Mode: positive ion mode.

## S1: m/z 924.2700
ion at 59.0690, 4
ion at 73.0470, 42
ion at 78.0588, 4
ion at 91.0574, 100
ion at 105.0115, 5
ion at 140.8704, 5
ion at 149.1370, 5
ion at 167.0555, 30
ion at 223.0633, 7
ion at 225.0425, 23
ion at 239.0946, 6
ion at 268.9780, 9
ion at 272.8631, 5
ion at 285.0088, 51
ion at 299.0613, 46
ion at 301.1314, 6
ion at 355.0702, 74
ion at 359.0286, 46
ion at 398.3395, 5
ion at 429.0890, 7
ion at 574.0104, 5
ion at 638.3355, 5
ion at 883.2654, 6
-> Likely siloxane background ion. RT = 752 s

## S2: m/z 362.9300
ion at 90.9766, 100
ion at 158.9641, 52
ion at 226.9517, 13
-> Reads as salt cluster ion (C2H9O10SNa6+). RT = 761 s

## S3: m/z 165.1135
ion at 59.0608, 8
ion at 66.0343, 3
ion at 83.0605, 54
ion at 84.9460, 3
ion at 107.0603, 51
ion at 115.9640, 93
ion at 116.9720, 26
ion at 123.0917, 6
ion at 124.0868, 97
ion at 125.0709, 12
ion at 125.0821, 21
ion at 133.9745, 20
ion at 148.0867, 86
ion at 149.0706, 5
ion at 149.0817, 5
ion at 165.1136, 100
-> Ion formula probably C8H13N4+. RT = 765 s.
Peaks: 165.1136 precursor; 149.0817 C7H9N4+; 148.0867 C8H10N3+; 125.0821 C5H9N4+; 124.0868 C6H10N3+; 123.0917 C7H11N2+; 107.0603 C6H7N2+; 83.0605 C4H7N2+; 59.0608 C2H7N2+

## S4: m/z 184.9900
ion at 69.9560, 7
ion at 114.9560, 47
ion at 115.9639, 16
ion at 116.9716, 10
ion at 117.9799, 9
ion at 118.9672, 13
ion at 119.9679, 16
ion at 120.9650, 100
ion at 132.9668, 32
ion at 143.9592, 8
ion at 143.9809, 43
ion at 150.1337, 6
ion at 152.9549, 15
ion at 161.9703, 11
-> Likely inorganic or metal-containing ion. RT = 768 s

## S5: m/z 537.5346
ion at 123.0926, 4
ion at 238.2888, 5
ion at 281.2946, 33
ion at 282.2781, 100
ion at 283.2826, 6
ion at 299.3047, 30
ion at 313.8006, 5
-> [M+H]+ of C34H68N2O2; a weak lead is N-[2-(hexadecanoylamino)ethyl]hexadecanamide, CCCCCCCCCCCCCCCC(=O)NCCNC(=O)CCCCCCCCCCCCCCC or something close to it. Likely class: Fatty Acyls. RT = 779 s.
Structure candidates for C34H68N2O2 [M+H]+, most likely first: 0.42 N-[2-(hexadecanoylamino)ethyl]hexadecanamide, CCCCCCCCCCCCCCCC(=O)NCCNC(=O)CCCCCCCCCCCCCCC; 0.58 not listed
Peaks: 299.3047 C18H39N2O+; 282.2781 C18H36NO+; 281.2946 C18H37N2+; 123.0926 C7H11N2+

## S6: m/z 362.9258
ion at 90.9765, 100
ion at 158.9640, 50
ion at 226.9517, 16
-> Reads as salt cluster ion (C5H5O10Na6+). RT = 791 s

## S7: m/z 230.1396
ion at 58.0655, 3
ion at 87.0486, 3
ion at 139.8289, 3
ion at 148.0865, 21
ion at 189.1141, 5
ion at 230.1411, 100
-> C12H16N5+; most likely C12H15N5 as [M+H]+. No structure assigned. RT = 830 s.
Peaks: 230.1411 precursor; 189.1141 C10H13N4+; 148.0865 C8H10N3+; 58.0655 C3H8N+

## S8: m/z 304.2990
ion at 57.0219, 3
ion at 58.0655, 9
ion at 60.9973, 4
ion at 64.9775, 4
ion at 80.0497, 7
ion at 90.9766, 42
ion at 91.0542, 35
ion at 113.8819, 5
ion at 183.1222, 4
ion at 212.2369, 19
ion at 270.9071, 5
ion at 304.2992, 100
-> The ion is C21H38N+. Likely class: Benzene and substituted derivatives. RT = 837 s.
Peaks: 304.2992 precursor; 212.2369 C14H30N+; 91.0542 C7H7+; 80.0497 C5H6N+; 58.0655 C3H8N+

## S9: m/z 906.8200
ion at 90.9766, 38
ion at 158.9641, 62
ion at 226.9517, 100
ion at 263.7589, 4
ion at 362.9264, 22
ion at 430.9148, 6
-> Reads as salt cluster ion (C13H9O22F6Na12+). This scan alone may not settle the call. RT = 841 s

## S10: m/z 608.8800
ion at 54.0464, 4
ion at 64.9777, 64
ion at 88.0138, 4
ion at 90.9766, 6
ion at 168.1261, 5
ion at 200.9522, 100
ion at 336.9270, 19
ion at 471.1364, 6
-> Likely inorganic or metal-containing ion. RT = 842 s

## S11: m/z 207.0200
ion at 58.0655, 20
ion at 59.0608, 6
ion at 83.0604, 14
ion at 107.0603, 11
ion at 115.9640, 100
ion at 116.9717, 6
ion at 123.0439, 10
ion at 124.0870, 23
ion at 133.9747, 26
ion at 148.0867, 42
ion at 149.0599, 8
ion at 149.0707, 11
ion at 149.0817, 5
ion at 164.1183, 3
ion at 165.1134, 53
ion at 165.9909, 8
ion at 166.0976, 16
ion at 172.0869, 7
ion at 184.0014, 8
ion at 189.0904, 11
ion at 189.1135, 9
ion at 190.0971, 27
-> No confident formula. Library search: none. RT = 848 s

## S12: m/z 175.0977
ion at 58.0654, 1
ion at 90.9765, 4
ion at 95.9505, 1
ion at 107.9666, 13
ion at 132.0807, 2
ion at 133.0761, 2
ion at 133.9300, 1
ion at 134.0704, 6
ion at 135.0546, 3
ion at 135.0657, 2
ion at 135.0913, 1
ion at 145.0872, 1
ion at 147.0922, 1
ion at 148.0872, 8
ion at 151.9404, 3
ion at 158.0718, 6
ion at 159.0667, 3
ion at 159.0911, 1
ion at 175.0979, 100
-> The ion is C9H11N4+. RT = 851 s.
Peaks: 175.0979 precursor; 159.0667 C8H7N4+; 158.0718 C9H8N3+; 148.0872 C8H10N3+; 135.0913 C8H11N2+; 135.0657 C6H7N4+; 134.0704 C7H8N3+; 133.0761 C8H9N2+; 58.0654 C3H8N+

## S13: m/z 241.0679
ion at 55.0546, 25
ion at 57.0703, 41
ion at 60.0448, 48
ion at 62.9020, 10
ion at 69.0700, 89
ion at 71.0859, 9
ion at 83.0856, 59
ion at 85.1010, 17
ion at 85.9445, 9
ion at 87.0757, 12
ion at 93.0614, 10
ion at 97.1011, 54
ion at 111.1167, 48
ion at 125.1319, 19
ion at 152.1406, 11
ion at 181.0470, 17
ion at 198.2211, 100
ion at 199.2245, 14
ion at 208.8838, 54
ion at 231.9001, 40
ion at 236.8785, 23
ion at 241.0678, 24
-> The ion is C9H14NaO6+. RT = 852 s

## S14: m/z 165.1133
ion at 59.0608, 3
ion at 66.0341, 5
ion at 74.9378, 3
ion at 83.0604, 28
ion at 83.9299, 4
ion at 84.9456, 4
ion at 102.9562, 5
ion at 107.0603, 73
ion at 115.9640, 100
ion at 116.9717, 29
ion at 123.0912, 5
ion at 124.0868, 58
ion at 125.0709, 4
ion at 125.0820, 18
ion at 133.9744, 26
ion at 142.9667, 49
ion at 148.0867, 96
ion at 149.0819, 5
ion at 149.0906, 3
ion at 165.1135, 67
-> Ion formula probably C8H13N4+. RT = 856 s.
Peaks: 165.1135 precursor; 149.0819 C7H9N4+; 148.0867 C8H10N3+; 125.0820 C5H9N4+; 124.0868 C6H10N3+; 123.0912 C7H11N2+; 107.0603 C6H7N2+; 83.0604 C4H7N2+; 66.0341 C4H4N+

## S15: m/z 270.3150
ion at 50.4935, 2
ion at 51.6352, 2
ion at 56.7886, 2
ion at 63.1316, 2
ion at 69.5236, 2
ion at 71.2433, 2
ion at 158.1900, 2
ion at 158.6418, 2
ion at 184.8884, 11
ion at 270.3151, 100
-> Ion formula probably C18H40N+. RT = 857 s

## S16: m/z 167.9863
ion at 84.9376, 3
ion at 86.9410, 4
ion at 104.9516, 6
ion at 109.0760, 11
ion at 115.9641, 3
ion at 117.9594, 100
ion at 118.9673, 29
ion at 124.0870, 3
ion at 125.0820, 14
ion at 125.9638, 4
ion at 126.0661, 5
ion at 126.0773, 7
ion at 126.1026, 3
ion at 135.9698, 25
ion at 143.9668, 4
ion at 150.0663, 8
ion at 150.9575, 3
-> Likely inorganic or metal-containing ion. RT = 858 s

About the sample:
MS platform: Q Exactive
This injection: run type: blank
Title: ABX 3D Mouse Plates 22-28
Repository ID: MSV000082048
